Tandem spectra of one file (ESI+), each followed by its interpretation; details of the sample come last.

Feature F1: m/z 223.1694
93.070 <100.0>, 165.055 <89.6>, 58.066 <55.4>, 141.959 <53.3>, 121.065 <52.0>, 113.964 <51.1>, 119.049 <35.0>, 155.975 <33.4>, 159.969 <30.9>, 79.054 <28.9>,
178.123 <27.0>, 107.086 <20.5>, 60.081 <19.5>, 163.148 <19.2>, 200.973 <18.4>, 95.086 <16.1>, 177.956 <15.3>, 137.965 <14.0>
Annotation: Ion formula probably C14H23O2+. Much of the strong signal is not assigned to this ion. Elutes at 217 s.

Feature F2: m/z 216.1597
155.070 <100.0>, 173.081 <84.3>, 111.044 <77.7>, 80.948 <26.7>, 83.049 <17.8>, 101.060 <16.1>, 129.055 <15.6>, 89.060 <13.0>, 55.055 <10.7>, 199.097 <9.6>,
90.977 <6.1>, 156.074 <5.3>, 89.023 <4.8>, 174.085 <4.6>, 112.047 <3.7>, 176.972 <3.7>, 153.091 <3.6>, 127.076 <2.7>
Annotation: Ion formula probably C11H22NO3+. Much of the strong signal is not assigned to this ion. Elutes at 162 s.

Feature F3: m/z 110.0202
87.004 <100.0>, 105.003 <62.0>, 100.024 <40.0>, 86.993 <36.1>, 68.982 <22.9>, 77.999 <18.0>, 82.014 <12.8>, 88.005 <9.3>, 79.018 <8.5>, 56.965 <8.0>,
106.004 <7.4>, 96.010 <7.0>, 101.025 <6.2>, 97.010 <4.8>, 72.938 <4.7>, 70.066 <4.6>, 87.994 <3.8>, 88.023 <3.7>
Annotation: Likely magnesium adduct ion: MgC2H4N3O+. Confidence 0.65. Elutes at 125 s.

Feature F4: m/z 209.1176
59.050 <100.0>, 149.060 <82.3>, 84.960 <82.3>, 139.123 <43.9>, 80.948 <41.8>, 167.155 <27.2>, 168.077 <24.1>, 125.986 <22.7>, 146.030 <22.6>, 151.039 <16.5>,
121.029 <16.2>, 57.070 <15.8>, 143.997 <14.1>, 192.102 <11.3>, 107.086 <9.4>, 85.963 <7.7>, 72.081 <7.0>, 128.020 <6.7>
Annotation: Likely formula C12H16O3 ([M+H]+, ion C12H17O3+). Much of the strong signal is not assigned to this ion. Elutes at 219 s.

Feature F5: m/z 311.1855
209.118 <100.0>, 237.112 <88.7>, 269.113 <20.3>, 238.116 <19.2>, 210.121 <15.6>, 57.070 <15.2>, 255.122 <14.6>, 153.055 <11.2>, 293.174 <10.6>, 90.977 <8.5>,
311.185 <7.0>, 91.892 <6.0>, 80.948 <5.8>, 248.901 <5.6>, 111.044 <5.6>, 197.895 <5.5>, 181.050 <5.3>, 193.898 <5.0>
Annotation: Likely formula C17H26O5 ([M+H]+, ion C17H27O5+). Confidence 0.79. Elutes at 274 s.
Assigned peaks: 57.070 C4H9+; 111.044 C6H7O2+; 153.055 C8H9O3+ (C9H18O2 lost); 181.050 C9H9O4+ (C8H18O lost); 209.118 C12H17O3+ (C5H10O2 lost); 237.112 C13H17O4+ (C4H10O lost); 255.122 C13H19O5+ (C4H8 lost); 311.185 C17H27O5+ precursor

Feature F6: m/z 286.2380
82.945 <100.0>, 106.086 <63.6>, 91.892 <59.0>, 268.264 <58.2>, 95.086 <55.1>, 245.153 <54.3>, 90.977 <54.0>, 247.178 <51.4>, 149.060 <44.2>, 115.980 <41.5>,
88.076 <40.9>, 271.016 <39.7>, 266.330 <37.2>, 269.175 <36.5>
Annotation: Likely formula C16H31NO3 ([M+H]+, ion C16H32NO3+). Much of the strong signal is not assigned to this ion. Elutes at 270 s.

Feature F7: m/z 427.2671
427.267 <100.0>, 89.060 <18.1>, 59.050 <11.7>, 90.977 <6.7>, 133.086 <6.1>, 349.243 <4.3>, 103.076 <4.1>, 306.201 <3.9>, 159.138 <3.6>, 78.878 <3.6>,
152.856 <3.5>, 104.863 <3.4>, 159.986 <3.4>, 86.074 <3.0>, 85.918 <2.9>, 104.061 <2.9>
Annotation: Fragments with one fitting formula: 159.138 C9H19O2+, 133.086 C6H13O3+, 103.076 C5H11O2+, 89.060 C4H9O2+, 59.050 C3H7O+. Commonly read as 133.086 (polyethylene glycol unit), 89.060 (polyethylene glycol unit), though other structures fit. Formula: undetermined. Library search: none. Elutes at 235 s.

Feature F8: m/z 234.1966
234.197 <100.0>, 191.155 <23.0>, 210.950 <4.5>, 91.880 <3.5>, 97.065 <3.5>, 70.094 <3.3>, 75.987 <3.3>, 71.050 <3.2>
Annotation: Likely formula C14H23N3 ([M+H]+, ion C14H24N3+). A better scan would help confirm this. Confidence 0.75. Elutes at 135 s.
Assigned peaks: 191.155 C12H19N2+ (C2H5N lost); 234.197 C14H24N3+ precursor

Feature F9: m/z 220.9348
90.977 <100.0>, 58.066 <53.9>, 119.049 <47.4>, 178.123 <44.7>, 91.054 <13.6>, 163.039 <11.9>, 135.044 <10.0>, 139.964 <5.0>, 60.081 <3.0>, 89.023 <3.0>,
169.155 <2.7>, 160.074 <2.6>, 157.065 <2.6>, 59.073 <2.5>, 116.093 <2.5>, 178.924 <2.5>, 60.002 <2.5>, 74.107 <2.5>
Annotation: Formula: undetermined. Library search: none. Elutes at 280 s.

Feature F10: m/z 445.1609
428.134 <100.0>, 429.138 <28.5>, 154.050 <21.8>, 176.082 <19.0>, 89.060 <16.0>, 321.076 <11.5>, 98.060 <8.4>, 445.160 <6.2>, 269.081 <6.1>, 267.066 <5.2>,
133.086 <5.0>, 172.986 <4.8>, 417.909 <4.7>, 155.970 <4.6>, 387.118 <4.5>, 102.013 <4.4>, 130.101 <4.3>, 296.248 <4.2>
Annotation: Ion formula probably C22H25N2O8+. Confidence 0.59. Elutes at 190 s.
Assigned peaks: 89.060 C4H9O2+; 98.060 C5H8NO+; 133.086 C6H13O3+; 154.050 C7H8NO3+; 267.066 C16H11O4+ (C6H14N2O4 lost); 269.081 C16H13O4+ (C6H12N2O4 lost); 321.076 C19H13O5+ (C3H12N2O3 lost); 387.118 C19H19N2O7+ (C3H6O lost); 428.134 C22H22NO8+ (NH3 lost); 445.160 C22H25N2O8+ precursor

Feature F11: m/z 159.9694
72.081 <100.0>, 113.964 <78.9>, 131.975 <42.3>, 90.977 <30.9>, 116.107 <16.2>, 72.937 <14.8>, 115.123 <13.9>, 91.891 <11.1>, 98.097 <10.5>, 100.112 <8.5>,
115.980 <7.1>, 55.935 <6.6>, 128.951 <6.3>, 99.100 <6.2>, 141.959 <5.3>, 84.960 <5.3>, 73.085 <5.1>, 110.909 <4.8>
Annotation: Reads as inorganic or metal-containing ion. Confidence 0.80. Elutes at 275 s.

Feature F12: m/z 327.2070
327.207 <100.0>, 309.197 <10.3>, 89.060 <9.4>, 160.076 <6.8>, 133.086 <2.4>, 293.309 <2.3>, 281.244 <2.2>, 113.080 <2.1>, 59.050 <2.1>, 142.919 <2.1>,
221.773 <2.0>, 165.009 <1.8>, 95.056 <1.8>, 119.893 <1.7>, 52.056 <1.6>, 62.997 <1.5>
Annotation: Likely formula C20H26N2O2 ([M+H]+, ion C20H27N2O2+). Confidence 0.85. Elutes at 154 s.
Assigned peaks: 59.050 C3H7O+; 160.076 C10H10NO+ (C10H17NO lost); 309.197 C20H25N2O+ (H2O lost); 327.207 C20H27N2O2+ precursor
Structure candidates for C20H26N2O2 [M+H]+, most likely first: hydroquinidine, CCC1CN2CCC1CC2C(O)c1ccnc2ccc(OC)cc12: 22%; other: 78%

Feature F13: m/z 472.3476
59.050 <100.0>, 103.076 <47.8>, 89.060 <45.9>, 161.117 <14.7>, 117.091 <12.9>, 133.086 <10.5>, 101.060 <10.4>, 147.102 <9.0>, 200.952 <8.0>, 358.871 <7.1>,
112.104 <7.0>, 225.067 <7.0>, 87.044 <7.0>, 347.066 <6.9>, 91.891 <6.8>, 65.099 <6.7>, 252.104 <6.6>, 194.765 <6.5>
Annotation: Likely formula C22H46O9 ([M+NH4]+, ion C22H50NO9+). Confidence 0.90. Elutes at 208 s.
Assigned peaks: 59.050 C3H7O+; 87.044 C4H7O2+; 89.060 C4H9O2+; 101.060 C5H9O2+; 103.076 C5H11O2+; 117.091 C6H13O2+; 133.086 C6H13O3+; 147.102 C7H15O3+; 161.117 C8H17O3+

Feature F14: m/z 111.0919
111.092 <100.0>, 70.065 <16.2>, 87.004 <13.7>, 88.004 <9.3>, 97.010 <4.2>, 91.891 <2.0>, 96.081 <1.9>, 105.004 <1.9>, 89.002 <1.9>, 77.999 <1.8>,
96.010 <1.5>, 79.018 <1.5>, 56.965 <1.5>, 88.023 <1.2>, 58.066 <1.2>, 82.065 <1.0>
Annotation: Composition C6H11N2+; not identified further. A better scan would help confirm this. Elutes at 286 s.

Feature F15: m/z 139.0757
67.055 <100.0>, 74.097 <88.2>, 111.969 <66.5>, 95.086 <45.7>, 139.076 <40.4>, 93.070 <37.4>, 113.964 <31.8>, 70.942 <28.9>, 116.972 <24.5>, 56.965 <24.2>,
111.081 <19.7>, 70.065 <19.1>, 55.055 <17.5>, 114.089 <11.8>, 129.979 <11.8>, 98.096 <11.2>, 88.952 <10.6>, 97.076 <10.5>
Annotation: Mass differences fit CO to 111.081, CO2 to 95.086, CH2O2 to 93.070. Fragments with one fitting formula: 111.081 C7H11O+, 97.076 C5H9N2+, 95.086 C7H11+, 93.070 C7H9+, 74.097 C4H12N+, 70.065 C4H8N+, 67.055 C5H7+, 55.055 C4H7+. Commonly read as 70.065 (proline immonium), though other structures fit. Formula: undetermined. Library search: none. Elutes at 133 s.

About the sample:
Sample origin: Homo sapiens
MS platform: Q Exactive
Run details: material: serum
Title: U19 T1000 Serum Untargeted Metabolomics
Accession: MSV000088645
